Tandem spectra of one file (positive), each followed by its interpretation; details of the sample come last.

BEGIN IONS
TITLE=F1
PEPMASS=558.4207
99.0943 6
115.0740 10
117.0901 100 C6H13O2+
118.0933 8
130.9297 4
131.0699 9 C6H11O3+
155.0696 6 C8H11O3+
157.1199 12
175.1337 37
177.1108 9
182.9892 5
183.0142 5 C4H7O8+
188.9780 5
191.0002 4
231.1717 5
233.1763 30
246.8878 5
247.0141 5
251.1835 7
286.9685 4
305.0697 4
309.2263 11 C15H33O6+
335.0363 4
336.2428 6
349.2543 8
372.9695 5
376.0320 5
376.1747 5
392.0223 4
409.1630 10
426.2576 7
467.0122 7
478.7768 7
541.3915 10 C27H57O10+ loss of NH3
550.7877 5
558.4146 7 C27H60NO10+ precursor
END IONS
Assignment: Best ion formula, uncertain: C27H60NO10+. Likely class: Organooxygen compounds. tR 5.2 min.

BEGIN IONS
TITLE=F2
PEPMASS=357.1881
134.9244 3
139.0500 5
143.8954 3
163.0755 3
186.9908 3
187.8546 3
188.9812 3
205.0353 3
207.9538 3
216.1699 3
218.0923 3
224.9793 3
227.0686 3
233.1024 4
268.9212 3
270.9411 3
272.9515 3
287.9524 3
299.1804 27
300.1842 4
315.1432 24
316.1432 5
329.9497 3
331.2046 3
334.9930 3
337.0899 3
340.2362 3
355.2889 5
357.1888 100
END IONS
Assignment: Losses from the precursor: C2H8NO4P to 216.1699. Low-mass fragments fit 139.0500 C6H7N2O2+. tR 4.4 min.

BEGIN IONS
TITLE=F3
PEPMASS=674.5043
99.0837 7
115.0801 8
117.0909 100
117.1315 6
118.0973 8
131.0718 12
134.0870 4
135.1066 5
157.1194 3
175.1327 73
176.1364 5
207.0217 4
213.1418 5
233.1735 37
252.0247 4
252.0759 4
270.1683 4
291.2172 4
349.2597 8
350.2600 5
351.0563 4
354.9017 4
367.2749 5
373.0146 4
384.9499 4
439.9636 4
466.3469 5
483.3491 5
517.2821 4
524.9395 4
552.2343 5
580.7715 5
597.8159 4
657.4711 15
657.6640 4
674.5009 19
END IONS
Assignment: Low-mass fragments fit 118.0973 C4H12N3O+, 117.0909 C6H13O2+. tR 5.9 min.

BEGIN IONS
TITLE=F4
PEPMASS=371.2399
329.1933 11 C15H30NaO6+ loss of C3H6
330.1958 3
371.2402 100 C18H36NaO6+ precursor
END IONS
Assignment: C18H36NaO6+; most likely C18H36O6 as [M+Na]+. No structure assigned. tR 5.0 min.

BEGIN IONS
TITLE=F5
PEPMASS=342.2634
84.0837 5
93.0688 2 C7H9+
95.0737 2
121.0999 5
123.0550 2
123.1169 31 C9H15+
123.1580 4
124.1200 5
138.1288 2
139.1106 11 C9H15O+
140.0510 2
140.1432 18 C9H18N+
149.0962 2 C10H13O+
150.0994 2
156.0363 2
156.1360 4
157.1260 3
164.0761 2
164.9905 2
171.0860 2
185.1145 6
189.0698 2
203.1308 8
204.1288 2
220.9645 2
235.0520 2
241.0112 3
247.0081 3
250.1807 2
253.0758 2
258.9514 2
307.0430 3
328.8222 3
342.2637 100 C19H36NO4+ precursor
END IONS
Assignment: Best ion formula, uncertain: C19H36NO4+. tR 4.1 min.

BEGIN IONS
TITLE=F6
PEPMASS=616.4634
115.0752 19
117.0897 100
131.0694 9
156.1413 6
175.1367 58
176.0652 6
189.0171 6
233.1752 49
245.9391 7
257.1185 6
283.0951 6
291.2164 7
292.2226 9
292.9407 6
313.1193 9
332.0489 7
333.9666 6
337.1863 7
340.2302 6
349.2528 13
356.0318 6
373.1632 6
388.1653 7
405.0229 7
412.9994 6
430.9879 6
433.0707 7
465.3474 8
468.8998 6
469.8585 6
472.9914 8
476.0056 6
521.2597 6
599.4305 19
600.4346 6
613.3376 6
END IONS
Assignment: Best ion formula, uncertain: C30H66NO11+. tR 5.5 min.

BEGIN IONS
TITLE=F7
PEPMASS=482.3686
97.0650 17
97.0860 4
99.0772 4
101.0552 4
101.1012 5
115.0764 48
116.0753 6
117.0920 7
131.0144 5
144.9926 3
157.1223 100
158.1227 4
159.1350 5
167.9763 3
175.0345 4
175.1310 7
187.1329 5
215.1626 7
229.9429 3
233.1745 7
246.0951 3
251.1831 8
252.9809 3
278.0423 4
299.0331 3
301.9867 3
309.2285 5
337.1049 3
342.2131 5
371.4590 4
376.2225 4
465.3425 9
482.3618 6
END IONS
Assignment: Low-mass fragments fit 97.0650 C6H9O+. tR 5.8 min.

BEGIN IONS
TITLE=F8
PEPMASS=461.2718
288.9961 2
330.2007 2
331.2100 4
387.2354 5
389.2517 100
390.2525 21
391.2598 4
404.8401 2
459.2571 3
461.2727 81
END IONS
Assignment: C21H42NaO9+; most likely C21H42O9 as [M+Na]+. No structure assigned. tR 4.6 min.
Ranked candidates for C21H42O9 [M+Na]+: CC(O)COC(C)COC(C)COC(C)COC(C)COC(C)COCCC(=O)O: 0.24; CC(O)COC(C)COC(C)COC(C)COC(C)COC(C)COC(C)C(=O)O (in silico): 0.11; not listed: 0.65

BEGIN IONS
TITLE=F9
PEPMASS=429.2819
387.2342 10 C18H36NaO7+ loss of C3H6
388.2400 1
429.2816 100 C21H42NaO7+ precursor
END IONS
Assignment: Best ion formula, uncertain: C21H42NaO7+. tR 5.5 min.

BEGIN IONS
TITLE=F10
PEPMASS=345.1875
215.1281 4 C11H19O4+
271.1532 3
273.1671 100 C12H26NaO5+ loss of C3H4O2
274.1699 15
343.1674 3
345.1862 60 C15H30NaO7+ precursor
END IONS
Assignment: [M+Na]+ of C15H30O7; a weak lead is CCCCOCCOCCOCCOCCOCCC(=O)O or something close to it. This scan alone may not settle the call. tR 3.7 min.
Ranked candidates for C15H30O7 [M+Na]+: CCCCOCCOCCOCCOCCOCCC(=O)O: 0.33; not listed: 0.67

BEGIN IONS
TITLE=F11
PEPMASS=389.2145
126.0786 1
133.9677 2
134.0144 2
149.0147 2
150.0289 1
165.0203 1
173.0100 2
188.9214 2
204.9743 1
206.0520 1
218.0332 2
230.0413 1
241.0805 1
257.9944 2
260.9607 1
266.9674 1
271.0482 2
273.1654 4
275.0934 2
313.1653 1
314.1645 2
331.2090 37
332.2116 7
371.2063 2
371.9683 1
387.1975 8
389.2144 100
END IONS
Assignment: Candidate ion formulas, none certain: C21H27F2N4O+, score 0.78. The first would be C21H26F2N4O as [M+H]+. Under C21H27F2N4O+: fragment formulas: 314.1645 C18H21FN3O+, 273.1654 C18H22FO+. tR 4.0 min.

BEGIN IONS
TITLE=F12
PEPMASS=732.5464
86.0971 6
115.0777 16
117.0906 100 C6H13O2+
117.1523 7
118.0977 6
118.9968 5 C3H3O5+
130.0656 5
131.0712 9
151.0219 4
157.1208 6
159.1383 9 C9H19O2+
175.1328 54
176.1353 20
198.1181 5
201.1206 6
233.1729 69
234.1784 6
251.1879 7
291.2127 15
294.9722 6
309.2240 5
316.0417 5
326.0161 5
333.0340 5
349.2564 12 C18H37O6+
407.2974 6
408.3109 5
425.1768 6
450.3612 4
464.6518 5
478.8903 4
518.9046 5
523.3857 5
641.0010 5
715.5184 10 C36H75O13+ loss of NH3
732.5443 32 C36H78NO13+ precursor
END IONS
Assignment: [M+NH4]+ of C36H74O13; best candidate, uncertain: PPG (12), CC(O)COC(C)COC(C)COC(C)COC(C)COC(C)COC(C)COC(C)COC(C)COC(C)COC(C)COC(C)CO. Likely class: Organooxygen compounds. tR 6.1 min.
Ranked candidates for C36H74O13 [M+NH4]+: PPG (12), CC(O)COC(C)COC(C)COC(C)COC(C)COC(C)COC(C)COC(C)COC(C)COC(C)COC(C)COC(C)CO: 0.52; not listed: 0.48

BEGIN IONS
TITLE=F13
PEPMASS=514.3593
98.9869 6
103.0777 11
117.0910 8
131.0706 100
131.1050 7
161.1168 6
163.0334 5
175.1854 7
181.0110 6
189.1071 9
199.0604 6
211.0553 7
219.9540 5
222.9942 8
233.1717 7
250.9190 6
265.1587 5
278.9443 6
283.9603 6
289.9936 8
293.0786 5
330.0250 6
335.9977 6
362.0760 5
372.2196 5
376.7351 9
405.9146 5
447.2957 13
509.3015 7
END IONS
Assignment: Low-mass fragments fit 131.0706 C6H11O3+, 117.0910 C6H13O2+. tR 4.9 min.

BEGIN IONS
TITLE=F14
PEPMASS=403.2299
331.2085 100 C15H32NaO6+ loss of C3H4O2
332.2119 15
403.2286 61 C18H36NaO8+ precursor
END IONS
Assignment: C18H36NaO8+; most likely C18H36O8 as [M+Na]+. No structure assigned. tR 4.2 min.
Ranked candidates for C18H36O8 [M+Na]+: CC(O)COC(C)COC(C)COC(C)COC(C)COCCC(=O)O: 0.30; CCC(C)COCCOCCOCCOCCOCCOCCC(=O)O: 0.12; CC(O)COC(C)COC(C)COC(C)COC(C)COC(C)C(=O)O (in silico): 0.03; not listed: 0.55

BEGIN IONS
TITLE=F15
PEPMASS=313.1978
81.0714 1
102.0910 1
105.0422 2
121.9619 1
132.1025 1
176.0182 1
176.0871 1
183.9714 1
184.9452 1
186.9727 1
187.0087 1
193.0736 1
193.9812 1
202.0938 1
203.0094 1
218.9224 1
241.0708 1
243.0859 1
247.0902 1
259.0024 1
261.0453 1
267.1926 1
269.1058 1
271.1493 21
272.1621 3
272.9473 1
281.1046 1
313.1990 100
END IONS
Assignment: Best ion formula, uncertain: C15H30NaO5+. This scan alone may not settle the call. tR 4.6 min.

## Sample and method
MS platform: impact
Run type: blank
Method: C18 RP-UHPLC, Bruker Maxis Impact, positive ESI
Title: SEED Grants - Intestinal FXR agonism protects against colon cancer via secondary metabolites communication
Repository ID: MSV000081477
